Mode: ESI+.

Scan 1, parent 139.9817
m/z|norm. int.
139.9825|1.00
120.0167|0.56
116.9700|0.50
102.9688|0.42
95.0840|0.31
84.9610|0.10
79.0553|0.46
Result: Reads as inorganic or metal-containing ion. This scan alone may not settle the call. Estimated probability 0.56. tR 1.7 min.

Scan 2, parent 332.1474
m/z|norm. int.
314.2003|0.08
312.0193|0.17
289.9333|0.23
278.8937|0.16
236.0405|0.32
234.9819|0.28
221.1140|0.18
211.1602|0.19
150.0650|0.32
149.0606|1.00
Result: Ion formula probably C18H22NO5+. This scan alone may not settle the call. Some main peaks are unassigned, so the spectrum may be mixed. tR 1.6 min.

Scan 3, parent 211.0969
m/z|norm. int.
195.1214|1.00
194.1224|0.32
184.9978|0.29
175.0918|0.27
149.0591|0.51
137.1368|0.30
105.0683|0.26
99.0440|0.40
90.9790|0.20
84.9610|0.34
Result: Ion formula probably C11H15O4+. Some main peaks are unassigned, so the spectrum may be mixed. tR 1.6 min.

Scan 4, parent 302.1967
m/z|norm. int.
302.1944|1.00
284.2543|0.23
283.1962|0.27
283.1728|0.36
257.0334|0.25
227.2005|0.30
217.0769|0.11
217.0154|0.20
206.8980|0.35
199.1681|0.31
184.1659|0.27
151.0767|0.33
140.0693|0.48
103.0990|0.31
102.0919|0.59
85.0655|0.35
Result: Ion formula probably C15H28NO5+. This spectrum alone may not be enough to confirm it. tR 1.7 min.

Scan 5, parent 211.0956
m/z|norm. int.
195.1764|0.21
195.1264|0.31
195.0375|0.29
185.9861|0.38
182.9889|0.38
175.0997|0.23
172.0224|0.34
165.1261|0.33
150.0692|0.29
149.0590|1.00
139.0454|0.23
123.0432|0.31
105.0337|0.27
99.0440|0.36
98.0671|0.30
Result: Ion formula probably C11H15O4+. This scan alone may not settle the call. Some main peaks are unassigned, so the spectrum may be mixed. tR 1.7 min.

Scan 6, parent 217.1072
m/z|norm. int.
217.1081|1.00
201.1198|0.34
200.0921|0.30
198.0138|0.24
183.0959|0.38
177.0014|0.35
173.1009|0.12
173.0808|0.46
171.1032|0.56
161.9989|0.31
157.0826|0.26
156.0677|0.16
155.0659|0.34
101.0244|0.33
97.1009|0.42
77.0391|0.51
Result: Ion formula probably C10H17O5+. Another ion of the same compound would help confirm this. tR 1.6 min.

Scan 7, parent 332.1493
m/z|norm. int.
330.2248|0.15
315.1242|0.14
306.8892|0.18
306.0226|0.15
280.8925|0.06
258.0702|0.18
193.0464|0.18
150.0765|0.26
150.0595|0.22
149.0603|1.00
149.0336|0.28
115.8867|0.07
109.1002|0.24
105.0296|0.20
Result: Ion formula probably C18H22NO5+. Estimated probability 0.83. tR 1.7 min.
Chance of each structure for C18H18O5 [M+NH4]+: Diethylene glycol dibenzoate, O=C(OCCOCCOC(=O)c1ccccc1)c1ccccc1 17% | other 83%
Peaks: 315.1242: C18H19O5+ (NH3 lost) | 150.0765: C5H12NO4+ | 149.0603: C9H9O2+ | 109.1002: C8H13+

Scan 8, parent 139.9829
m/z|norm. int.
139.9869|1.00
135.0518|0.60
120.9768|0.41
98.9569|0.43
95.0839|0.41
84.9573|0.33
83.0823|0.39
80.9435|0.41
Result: Reads as inorganic or metal-containing ion. This scan alone may not settle the call. Estimated probability 0.57. tR 1.9 min.

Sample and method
Organism listed for the study: Homo sapiens
Instrument: maXis
Preparation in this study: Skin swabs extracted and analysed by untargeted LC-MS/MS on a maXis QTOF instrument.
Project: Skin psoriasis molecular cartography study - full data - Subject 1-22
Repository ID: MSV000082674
